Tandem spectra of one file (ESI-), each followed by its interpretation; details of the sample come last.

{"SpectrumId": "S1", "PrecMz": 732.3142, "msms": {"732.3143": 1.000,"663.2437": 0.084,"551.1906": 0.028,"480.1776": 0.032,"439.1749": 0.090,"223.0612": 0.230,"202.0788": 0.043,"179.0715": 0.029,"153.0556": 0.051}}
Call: Formula candidates: C39H46N3O11- 0.14. By mass alone: 153.0556 C8H9O3-.

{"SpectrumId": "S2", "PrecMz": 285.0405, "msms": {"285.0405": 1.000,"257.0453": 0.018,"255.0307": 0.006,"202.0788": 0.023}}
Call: Composition C15H9O6-; not identified further. (p = 0.95).
Peak assignments: 257.0453: C14H9O5- | 285.0405: C15H9O6- precursor

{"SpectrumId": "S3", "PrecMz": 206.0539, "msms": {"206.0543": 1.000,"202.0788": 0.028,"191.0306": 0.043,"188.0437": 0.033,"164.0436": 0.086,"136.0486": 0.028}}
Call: Composition C11H9O4-; not identified further. What was isolated is the M+1 isotope of that ion.

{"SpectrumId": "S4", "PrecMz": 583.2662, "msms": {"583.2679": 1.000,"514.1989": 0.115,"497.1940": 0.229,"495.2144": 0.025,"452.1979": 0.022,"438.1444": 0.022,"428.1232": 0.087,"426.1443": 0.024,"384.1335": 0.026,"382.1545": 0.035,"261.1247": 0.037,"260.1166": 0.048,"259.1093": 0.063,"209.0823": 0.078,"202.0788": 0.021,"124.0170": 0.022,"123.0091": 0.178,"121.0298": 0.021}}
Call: Formula candidates: C31H39N2O9- 0.57. If right, neutral C31H40N2O9, [M-H]-. Under C31H39N2O9-: peaks explained: 497.1940 C26H29N2O8-, 495.2144 C27H31N2O7-, 261.1247 C14H17N2O3-, 259.1093 C14H15N2O3-, 209.0823 C11H13O4-, 121.0298 C7H5O2-.

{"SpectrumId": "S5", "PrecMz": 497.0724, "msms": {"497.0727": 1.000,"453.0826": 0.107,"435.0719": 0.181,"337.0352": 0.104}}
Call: C24H17O12-; most likely C24H18O12 as [M-H]-. No structure assigned. (p = 0.78).
Peak assignments: 435.0719: C23H15O9- | 453.0826: C23H17O10- | 497.0727: C24H17O12- precursor

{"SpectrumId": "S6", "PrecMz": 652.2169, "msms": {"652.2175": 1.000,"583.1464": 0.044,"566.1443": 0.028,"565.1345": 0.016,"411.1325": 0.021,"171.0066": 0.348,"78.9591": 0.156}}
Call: Formula candidates: C30H39NO13P- 0.41.

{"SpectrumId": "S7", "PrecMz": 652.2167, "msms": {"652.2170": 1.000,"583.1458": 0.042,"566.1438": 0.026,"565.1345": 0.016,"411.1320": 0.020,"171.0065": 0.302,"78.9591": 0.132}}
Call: Formula candidates: C30H39NO13P- 0.54. If right, neutral C30H40NO13P, [M-H]-. Under C30H39NO13P-: assigned ions: 566.1438 C25H29NO12P-, 171.0065 C3H8O6P-, 78.9591 O3P-.

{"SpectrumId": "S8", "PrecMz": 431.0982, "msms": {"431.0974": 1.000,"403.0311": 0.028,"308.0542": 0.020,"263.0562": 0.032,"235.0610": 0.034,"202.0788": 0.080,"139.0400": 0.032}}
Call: Composition C21H19O10-; not identified further. A better scan would help confirm this. (p = 0.96).
Peak assignments: 139.0400: C7H7O3- | 235.0610: C12H11O5- | 263.0562: C13H11O6- | 308.0542: C14H12O8-• | 431.0974: C21H19O10- precursor

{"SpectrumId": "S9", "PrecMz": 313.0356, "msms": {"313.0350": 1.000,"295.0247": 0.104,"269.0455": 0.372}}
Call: Composition C16H9O7-; not identified further. A better scan would help confirm this. (p = 0.93).
Peak assignments: 269.0455: C15H9O5- | 313.0350: C16H9O7- precursor

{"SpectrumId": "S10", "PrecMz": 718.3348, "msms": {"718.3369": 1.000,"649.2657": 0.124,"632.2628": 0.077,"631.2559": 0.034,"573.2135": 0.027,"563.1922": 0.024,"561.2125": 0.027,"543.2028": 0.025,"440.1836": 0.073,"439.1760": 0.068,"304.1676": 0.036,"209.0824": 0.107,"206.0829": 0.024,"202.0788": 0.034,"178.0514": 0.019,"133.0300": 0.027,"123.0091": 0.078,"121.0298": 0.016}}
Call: Formula candidates: C40H52N3O5S2- 0.61; C37H53NO11P- 0.13. If right, neutral C40H53N3O5S2, [M-H]-. Under C40H52N3O5S2-: main product ions: 632.2628 C35H42N3O4S2-, 631.2559 C37H43O5S2-, 573.2135 C34H37O4S2-, 563.1922 C32H35O5S2-, 543.2028 C33H35O3S2-, 440.1836 C24H30N3OS2-, 304.1676 C16H22N3O3-, 209.0824 C11H13O4-, 206.0829 C11H12NO3-, 178.0514 C9H8NO3-, 133.0300 C8H5O2-, 121.0298 C7H5O2-.

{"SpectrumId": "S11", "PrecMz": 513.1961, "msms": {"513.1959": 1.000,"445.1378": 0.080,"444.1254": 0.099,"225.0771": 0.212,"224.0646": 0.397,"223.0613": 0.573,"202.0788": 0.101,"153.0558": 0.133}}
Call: Ion formula probably C27H30NO9-. What was isolated is the M+1 isotope of that ion. (p = 0.82).

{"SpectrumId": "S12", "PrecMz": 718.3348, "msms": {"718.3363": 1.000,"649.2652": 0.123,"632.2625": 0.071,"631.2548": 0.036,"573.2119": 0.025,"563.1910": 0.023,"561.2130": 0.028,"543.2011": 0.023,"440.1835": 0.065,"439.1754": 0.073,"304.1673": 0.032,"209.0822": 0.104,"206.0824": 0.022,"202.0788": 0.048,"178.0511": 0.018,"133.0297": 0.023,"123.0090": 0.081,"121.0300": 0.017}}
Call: Formula candidates: C40H52N3O5S2- 0.59; C37H53NO11P- 0.10. If right, neutral C40H53N3O5S2, [M-H]-. Under C40H52N3O5S2-: main product ions: 632.2625 C35H42N3O4S2-, 631.2548 C37H43O5S2-, 561.2130 C33H37O4S2-, 440.1835 C24H30N3OS2-, 304.1673 C16H22N3O3-, 209.0822 C11H13O4-, 206.0824 C11H12NO3-, 178.0511 C9H8NO3-, 133.0297 C8H5O2-, 121.0300 C7H5O2-.

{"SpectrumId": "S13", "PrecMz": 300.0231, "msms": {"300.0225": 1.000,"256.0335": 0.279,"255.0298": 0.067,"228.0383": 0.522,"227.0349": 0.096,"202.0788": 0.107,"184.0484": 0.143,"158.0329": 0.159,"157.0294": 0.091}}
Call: Composition C15H7O7-; not identified further. What was isolated is the M+1 isotope of that ion.

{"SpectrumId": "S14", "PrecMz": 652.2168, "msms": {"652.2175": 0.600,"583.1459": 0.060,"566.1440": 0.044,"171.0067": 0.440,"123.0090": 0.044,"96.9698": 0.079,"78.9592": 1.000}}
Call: Formula candidates: C30H39NO13P- 0.53. If right, neutral C30H40NO13P, [M-H]-. Under C30H39NO13P-: fragments: 566.1440 C25H29NO12P-, 171.0067 C3H8O6P-, 96.9698 H2O4P-, 78.9592 O3P-.

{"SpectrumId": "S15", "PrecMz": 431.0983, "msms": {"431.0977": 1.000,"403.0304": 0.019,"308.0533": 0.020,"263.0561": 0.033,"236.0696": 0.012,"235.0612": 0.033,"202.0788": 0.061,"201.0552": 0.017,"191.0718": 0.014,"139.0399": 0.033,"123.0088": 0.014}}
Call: Composition C21H19O10-; not identified further. A better scan would help confirm this. (p = 0.96).
Peak assignments: 139.0399: C7H7O3- | 191.0718: C11H11O3- | 201.0552: C12H9O3- | 235.0612: C12H11O5- | 236.0696: C12H12O5-• | 263.0561: C13H11O6- | 308.0533: C14H12O8-• | 431.0977: C21H19O10- precursor

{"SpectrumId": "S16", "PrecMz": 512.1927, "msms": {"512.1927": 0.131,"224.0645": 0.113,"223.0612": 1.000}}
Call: Ion formula probably C27H30NO9-. (p = 0.52).
Peak assignments: 223.0612: C11H11O5- | 512.1927: C27H30NO9- precursor

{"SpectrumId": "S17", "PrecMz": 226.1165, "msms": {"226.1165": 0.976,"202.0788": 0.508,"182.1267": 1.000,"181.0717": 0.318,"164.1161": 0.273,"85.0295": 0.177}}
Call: Composition C12H17O4-; not identified further. What was isolated is the M+1 isotope of that ion.

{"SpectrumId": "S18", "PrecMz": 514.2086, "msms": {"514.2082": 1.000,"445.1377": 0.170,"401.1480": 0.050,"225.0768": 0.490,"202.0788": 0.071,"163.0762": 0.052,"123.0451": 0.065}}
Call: Formula candidates: C27H32NO9- 0.86. If right, neutral C27H33NO9, [M-H]-. Under C27H32NO9-: main product ions: 225.0768 C11H13O5-, 163.0762 C10H11O2-, 123.0451 C7H7O2-.

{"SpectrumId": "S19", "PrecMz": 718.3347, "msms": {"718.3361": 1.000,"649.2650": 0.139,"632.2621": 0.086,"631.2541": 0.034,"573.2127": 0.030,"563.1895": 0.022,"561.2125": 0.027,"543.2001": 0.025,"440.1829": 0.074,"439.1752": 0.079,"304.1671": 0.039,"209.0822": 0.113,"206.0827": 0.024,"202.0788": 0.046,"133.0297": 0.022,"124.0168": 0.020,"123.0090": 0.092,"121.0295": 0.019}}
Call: Formula candidates: C39H48N3O10- 0.19.

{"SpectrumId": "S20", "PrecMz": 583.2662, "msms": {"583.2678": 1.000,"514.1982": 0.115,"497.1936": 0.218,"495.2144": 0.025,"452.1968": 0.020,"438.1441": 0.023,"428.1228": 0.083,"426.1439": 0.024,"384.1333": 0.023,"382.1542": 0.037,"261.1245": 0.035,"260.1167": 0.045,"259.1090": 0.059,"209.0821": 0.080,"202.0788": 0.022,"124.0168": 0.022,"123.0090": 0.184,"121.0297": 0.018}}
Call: Formula candidates: C31H39N2O9- 0.61. If right, neutral C31H40N2O9, [M-H]-. Under C31H39N2O9-: peaks explained: 497.1936 C26H29N2O8-, 495.2144 C27H31N2O7-, 261.1245 C14H17N2O3-, 259.1090 C14H15N2O3-, 209.0821 C11H13O4-, 121.0297 C7H5O2-.

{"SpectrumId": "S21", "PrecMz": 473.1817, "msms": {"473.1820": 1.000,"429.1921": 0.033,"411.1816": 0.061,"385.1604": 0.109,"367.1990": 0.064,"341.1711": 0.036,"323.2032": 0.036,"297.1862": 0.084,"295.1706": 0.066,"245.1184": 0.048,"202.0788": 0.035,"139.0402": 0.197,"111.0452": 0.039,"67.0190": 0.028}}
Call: Ion formula probably C25H29O9-. (p = 0.51).
Peak assignments: 67.0190: C4H3O- | 111.0452: C6H7O2- | 139.0402: C7H7O3- | 245.1184: C15H17O3- | 295.1706: C20H23O2- | 297.1862: C20H25O2- | 411.1816: C24H27O6- | 429.1921: C24H29O7- | 473.1820: C25H29O9- precursor

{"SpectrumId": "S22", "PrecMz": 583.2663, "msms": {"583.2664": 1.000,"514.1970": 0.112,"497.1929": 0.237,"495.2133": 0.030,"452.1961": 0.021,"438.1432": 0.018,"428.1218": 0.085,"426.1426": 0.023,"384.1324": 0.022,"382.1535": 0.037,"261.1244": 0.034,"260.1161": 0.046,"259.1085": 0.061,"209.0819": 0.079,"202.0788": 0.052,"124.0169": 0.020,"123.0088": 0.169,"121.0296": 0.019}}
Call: Formula candidates: C31H39N2O9- 0.54. If right, neutral C31H40N2O9, [M-H]-. Under C31H39N2O9-: assigned ions: 497.1929 C26H29N2O8-, 495.2133 C27H31N2O7-, 261.1244 C14H17N2O3-, 259.1085 C14H15N2O3-, 209.0819 C11H13O4-, 121.0296 C7H5O2-.

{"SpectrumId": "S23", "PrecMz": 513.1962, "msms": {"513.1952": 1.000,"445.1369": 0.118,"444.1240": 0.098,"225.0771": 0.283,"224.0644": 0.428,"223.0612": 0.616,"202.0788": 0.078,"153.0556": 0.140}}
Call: Ion formula probably C27H30NO9-. What was isolated is the M+1 isotope of that ion. (p = 0.81).

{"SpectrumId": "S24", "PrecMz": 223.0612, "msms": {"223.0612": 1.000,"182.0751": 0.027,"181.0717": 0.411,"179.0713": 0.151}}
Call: Composition C11H11O5-; not identified further.

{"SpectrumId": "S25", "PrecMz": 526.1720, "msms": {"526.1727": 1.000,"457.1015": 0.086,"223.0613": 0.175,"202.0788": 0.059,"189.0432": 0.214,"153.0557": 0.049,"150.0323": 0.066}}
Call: Formula candidates: C27H28NO10- 0.82. If right, neutral C27H29NO10, [M-H]-. Under C27H28NO10-: fragment formulas: 223.0613 C11H11O5-, 153.0557 C8H9O3-.
